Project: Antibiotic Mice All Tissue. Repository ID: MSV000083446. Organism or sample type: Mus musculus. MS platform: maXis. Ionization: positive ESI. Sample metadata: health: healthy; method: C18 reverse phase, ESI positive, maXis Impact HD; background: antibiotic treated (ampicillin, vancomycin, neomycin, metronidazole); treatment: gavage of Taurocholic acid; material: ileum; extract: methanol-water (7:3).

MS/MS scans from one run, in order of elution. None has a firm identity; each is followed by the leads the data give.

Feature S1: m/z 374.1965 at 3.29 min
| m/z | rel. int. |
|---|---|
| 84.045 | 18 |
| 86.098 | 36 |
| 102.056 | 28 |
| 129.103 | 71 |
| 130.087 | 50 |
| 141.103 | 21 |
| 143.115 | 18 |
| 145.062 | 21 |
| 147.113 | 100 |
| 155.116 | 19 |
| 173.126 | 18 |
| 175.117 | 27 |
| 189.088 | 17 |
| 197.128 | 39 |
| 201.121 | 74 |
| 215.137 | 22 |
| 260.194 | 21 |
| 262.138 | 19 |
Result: No confident match or formula.

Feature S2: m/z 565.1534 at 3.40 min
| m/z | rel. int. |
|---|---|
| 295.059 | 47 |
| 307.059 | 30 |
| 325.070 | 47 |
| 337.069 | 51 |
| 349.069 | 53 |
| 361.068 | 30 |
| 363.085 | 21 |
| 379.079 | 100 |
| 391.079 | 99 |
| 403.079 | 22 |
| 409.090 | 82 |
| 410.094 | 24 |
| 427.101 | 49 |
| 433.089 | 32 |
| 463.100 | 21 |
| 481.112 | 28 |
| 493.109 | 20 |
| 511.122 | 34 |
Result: Composition C26H29O14+; not identified further.

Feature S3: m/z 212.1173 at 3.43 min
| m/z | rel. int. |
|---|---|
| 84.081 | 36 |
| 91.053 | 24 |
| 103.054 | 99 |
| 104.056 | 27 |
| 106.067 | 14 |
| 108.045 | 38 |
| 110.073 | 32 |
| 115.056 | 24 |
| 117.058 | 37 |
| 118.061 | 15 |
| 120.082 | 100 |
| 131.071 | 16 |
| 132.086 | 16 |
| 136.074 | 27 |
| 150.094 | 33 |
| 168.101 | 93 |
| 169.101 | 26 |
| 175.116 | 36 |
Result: By mass alone: 103.054 C8H7+, 91.053 C7H7+, 84.081 C5H10N+. Often a marker: 91.053 (benzyl or tropylium), 84.081 (lysine or pipecolate immonium); isomers are possible.
